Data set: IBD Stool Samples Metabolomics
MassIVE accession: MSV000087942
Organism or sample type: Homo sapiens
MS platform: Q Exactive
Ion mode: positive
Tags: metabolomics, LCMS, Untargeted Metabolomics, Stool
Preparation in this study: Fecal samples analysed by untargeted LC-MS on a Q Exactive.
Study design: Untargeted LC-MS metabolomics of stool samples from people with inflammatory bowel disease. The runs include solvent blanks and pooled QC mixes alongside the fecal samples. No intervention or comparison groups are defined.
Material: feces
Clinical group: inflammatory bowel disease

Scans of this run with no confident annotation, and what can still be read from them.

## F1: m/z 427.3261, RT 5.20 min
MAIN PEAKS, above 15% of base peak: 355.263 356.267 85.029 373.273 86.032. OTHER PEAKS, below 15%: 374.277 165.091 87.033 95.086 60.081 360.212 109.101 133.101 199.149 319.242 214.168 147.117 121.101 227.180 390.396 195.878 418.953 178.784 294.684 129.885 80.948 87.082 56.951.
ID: By mass alone: 147.117 C11H15+, 133.101 C10H13+, 121.101 C9H13+, 109.101 C8H13+, 95.086 C7H11+, 85.029 C4H5O2+, 60.081 C3H10N+. No formula scored well. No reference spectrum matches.

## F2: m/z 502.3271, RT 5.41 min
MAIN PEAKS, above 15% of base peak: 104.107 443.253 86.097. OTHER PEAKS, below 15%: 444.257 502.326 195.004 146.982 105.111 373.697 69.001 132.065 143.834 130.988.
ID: C24H50NNaO6P+; most likely C24H50NO6P as [M+Na]+. No structure assigned.
Peaks: 502.326 C24H50NNaO6P+ (precursor); 443.253 C21H41NaO6P+ (loss of C3H9N); 195.004 C3H9NaO6P+; 104.107 C5H14NO+; 86.097 C5H12N+

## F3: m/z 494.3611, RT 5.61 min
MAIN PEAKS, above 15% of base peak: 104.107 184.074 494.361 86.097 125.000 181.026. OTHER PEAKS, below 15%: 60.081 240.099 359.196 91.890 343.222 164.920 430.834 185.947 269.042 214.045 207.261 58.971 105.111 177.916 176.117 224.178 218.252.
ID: Probably LPC O-17:1, C25H52NO6P, as [M+H]+.
Peaks: 494.361 C25H53NO6P+ (precursor); 184.074 C5H15NO4P+; 181.026 C5H10O5P+; 125.000 C2H6O4P+; 104.107 C5H14NO+; 86.097 C5H12N+; 60.081 C3H10N+

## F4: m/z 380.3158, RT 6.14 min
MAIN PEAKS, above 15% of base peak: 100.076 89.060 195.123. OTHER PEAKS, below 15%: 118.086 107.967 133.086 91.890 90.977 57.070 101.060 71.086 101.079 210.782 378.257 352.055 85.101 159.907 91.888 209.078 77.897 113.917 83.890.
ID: C23H42NO3+; most likely C23H41NO3 as [M+H]+. No structure assigned.
Peaks: 118.086 C5H12NO2+; 101.060 C5H9O2+; 100.076 C5H10NO+; 71.086 C5H11+; 57.070 C4H9+

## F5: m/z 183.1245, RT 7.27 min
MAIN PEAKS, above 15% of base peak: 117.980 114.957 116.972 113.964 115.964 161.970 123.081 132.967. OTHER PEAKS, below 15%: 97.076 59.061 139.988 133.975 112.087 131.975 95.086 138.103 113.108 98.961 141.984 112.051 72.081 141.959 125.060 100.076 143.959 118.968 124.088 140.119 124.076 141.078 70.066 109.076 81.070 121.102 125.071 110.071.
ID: Best ion formula, uncertain: C8H15N4O+. This spectrum alone may not be enough to confirm it. Some main peaks are unassigned, so the spectrum may be mixed.

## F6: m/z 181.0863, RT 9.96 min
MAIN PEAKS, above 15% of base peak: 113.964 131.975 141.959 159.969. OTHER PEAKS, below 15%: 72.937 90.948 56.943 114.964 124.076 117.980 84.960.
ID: Best ion formula, uncertain: C10H13O3+. Some main peaks are unassigned, so the spectrum may be mixed.
